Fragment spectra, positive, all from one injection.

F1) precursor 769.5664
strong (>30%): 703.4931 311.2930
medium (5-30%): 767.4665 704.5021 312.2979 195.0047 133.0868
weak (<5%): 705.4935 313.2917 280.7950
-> [M+H]+ of C40H80O13; a weak lead is CCCCCCCCCCCCCCCCCC(=O)OCCOCCOCCOCCOCCOCCOCCOCCOCCOCCOCCO or something close to it. tR 556 s.
Peaks:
m/z 703.4931 C38H71O11+ (loss of C2H10O2)
m/z 311.2930 C20H39O2+
m/z 133.0868 C6H13O3+
Chance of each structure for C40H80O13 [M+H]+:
0.54 CCCCCCCCCCCCCCCCCC(=O)OCCOCCOCCOCCOCCOCCOCCOCCOCCOCCOCCO
0.46 something else

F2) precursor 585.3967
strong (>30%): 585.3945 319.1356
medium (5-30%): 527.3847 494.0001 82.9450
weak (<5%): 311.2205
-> [M+Na]+ of C30H58O9; a weak lead is CCCCCCCCCCCCCCCCCC(=O)OCCOCCOCCOCCOCCOCC(=O)O or something close to it. This scan alone may not settle the call. tR 557 s.
Chance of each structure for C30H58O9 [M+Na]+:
0.65 CCCCCCCCCCCCCCCCCC(=O)OCCOCCOCCOCCOCCOCC(=O)O
0.35 something else

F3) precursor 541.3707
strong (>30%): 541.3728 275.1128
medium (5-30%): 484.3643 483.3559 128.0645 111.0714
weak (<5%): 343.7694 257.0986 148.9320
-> [M+Na]+ of C28H54O8; probably CCCCCCCCCCCCCCCCCC(=O)OCCOCCOCCOCCOCC(=O)O or a near isomer. This scan alone may not settle the call. tR 557 s.
Chance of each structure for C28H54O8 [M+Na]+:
0.73 CCCCCCCCCCCCCCCCCC(=O)OCCOCCOCCOCCOCC(=O)O
0.27 something else

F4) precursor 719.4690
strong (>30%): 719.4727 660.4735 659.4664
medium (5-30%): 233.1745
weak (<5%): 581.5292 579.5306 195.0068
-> Best ion formula, uncertain: C36H72KO11+. Another ion of the same compound would help confirm this. tR 558 s.

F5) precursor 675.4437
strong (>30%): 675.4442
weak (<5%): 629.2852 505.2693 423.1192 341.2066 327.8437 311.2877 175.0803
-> Best ion formula, uncertain: C34H68KO10+. Another ion of the same compound would help confirm this. tR 558 s.

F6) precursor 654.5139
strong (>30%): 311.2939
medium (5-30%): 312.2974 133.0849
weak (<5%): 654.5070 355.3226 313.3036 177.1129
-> [M+NH4]+ of C34H68O10; probably CCCCCCCCCCCCCCCCCC(=O)OCCOCCOCCOCCOCCOCCOCCOCCO or a near isomer. tR 559 s.
Peaks:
m/z 654.5070 C34H72NO10+ (precursor)
m/z 311.2939 C20H39O2+
Chance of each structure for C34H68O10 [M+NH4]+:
0.73 CCCCCCCCCCCCCCCCCC(=O)OCCOCCOCCOCCOCCOCCOCCOCCO
0.27 something else

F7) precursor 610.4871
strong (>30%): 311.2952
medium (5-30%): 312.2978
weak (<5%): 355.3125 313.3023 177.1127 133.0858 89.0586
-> [M+NH4]+ of C32H64O9; a weak lead is CCCCCCCCCCCCCCCCCC(=O)OCCOCCOCCOCCOCCOCCOCCO or something close to it. tR 560 s.
Peaks:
m/z 311.2952 C20H39O2+
Chance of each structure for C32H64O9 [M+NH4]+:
0.58 CCCCCCCCCCCCCCCCCC(=O)OCCOCCOCCOCCOCCOCCOCCO
0.42 something else

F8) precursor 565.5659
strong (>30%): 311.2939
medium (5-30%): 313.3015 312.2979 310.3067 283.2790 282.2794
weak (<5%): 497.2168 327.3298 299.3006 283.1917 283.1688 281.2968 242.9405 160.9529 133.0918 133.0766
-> Ranked ion formulas (unconfirmed): C36H73N2O2+ (score 0.40, explains 57%). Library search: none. tR 562 s.

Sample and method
MS platform: maXis
Treatment: Leucochoic acid
Time: 0 h
Setting: bioreactor
Study: Bile Acid Bioreactor Samples
Repository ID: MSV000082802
